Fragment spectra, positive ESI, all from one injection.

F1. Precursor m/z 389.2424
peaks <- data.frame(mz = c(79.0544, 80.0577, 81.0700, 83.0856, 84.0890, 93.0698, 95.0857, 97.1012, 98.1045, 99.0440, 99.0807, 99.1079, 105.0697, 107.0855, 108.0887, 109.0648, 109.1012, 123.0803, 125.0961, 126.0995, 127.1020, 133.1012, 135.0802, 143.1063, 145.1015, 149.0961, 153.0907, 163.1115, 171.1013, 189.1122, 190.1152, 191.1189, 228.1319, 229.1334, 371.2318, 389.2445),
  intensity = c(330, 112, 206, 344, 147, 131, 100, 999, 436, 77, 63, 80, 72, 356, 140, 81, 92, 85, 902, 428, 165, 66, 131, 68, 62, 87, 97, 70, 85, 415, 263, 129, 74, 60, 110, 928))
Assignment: Mass differences fit H2O to 371.2318. Low-mass fragments fit 171.1013 C9H15O3+, 163.1115 C11H15O+, 149.0961 C10H13O+, 145.1015 C11H13+, 143.1063 C8H15O2+, 135.0802 C9H11O+, 133.1012 C10H13+, 123.0803 C8H11O+, 109.1012 C8H13+, 109.0648 C7H9O+, 107.0855 C8H11+, 105.0697 C8H9+, 99.0807 C6H11O+, 99.0440 C5H7O2+, 97.1012 C7H13+, 95.0857 C7H11+, 93.0698 C7H9+, 83.0856 C6H11+, 81.0700 C6H9+, 79.0544 C6H7+. Formula: undetermined. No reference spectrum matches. RT 4.2 min.

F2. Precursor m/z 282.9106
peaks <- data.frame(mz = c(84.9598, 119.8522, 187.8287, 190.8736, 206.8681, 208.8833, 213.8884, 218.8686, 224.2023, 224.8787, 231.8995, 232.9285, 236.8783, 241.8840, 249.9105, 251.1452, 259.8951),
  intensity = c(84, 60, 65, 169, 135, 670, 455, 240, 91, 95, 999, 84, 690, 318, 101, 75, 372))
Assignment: Reads as inorganic or metal-containing ion. Confidence 0.80. RT 9.8 min.

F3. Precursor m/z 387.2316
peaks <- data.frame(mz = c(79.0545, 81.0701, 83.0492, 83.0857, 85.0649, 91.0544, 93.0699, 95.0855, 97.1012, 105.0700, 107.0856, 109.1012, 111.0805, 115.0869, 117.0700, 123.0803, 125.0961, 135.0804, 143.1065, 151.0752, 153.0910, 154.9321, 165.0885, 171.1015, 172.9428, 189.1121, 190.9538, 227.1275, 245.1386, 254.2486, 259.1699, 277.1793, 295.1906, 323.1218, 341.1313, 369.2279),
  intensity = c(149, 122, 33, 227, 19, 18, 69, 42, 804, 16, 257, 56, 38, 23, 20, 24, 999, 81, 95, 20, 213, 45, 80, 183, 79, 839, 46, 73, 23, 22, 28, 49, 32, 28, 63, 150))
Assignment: Low-mass fragments fit 171.1015 C9H15O3+, 143.1065 C8H15O2+, 135.0804 C9H11O+, 109.1012 C8H13+, 107.0856 C8H11+, 97.1012 C7H13+, 93.0699 C7H9+, 83.0857 C6H11+, 81.0701 C6H9+, 79.0545 C6H7+. Formula: undetermined. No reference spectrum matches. RT 5.3 min.

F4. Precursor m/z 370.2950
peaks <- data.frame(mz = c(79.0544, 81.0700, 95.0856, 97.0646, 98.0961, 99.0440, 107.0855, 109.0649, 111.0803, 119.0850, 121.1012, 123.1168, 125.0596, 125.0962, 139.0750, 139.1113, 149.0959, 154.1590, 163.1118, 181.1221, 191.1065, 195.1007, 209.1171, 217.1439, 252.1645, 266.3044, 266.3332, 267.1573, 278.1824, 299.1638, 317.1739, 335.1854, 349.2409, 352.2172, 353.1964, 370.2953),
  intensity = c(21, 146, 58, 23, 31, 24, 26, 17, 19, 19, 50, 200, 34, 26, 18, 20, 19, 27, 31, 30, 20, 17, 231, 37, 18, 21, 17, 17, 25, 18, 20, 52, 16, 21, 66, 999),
  ion = c("C6H7+", "C6H9+", "C7H11+", "C6H9O+", "C6H12N+", "C5H7O2+", "C8H11+", "C7H9O+", "C7H11O+", "C9H11+", "C9H13+", "C9H15+", "C7H9O2+", NA, "C8H11O2+", "C9H15O+", "C10H13O+", "C10H20N+", "C11H15O+", "C11H17O2+", "C12H15O2+", "C11H15O3+", NA, "C11H21O4+", NA, NA, NA, NA, NA, NA, NA, NA, NA, NA, NA, "C21H40NO4+ (precursor)"))
Assignment: Tentative composition C21H40NO4+. Confidence 0.60. RT 4.3 min.

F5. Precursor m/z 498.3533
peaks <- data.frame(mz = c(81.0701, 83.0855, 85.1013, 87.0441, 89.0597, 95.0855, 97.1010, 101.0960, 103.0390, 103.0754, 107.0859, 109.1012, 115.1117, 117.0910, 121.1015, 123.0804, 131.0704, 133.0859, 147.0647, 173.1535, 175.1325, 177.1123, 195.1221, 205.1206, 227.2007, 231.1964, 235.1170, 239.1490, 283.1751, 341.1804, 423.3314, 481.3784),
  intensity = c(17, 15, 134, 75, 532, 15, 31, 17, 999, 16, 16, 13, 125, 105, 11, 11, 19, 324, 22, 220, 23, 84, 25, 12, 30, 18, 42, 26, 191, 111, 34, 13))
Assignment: Low-mass fragments fit 173.1535 C10H21O2+, 133.0859 C6H13O3+, 117.0910 C6H13O2+, 115.1117 C7H15O+, 103.0390 C4H7O3+, 89.0597 C4H9O2+, 87.0441 C4H7O2+, 85.1013 C6H13+. Commonly read as 133.0859 (polyethylene glycol unit), 89.0597 (polyethylene glycol unit), though other structures fit. Ranked ion formulas (unconfirmed): C26H48N3O6+, score 0.31. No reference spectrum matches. RT 5.9 min.

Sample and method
Species named by the depositors: Homo sapiens
MS platform: Q Exactive
Study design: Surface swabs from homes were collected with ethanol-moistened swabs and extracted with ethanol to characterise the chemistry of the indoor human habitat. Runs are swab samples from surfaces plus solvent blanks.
Setting: house
Material: surface swab
Extract: ethanol
Dataset: Homechem LCMS data
Tags: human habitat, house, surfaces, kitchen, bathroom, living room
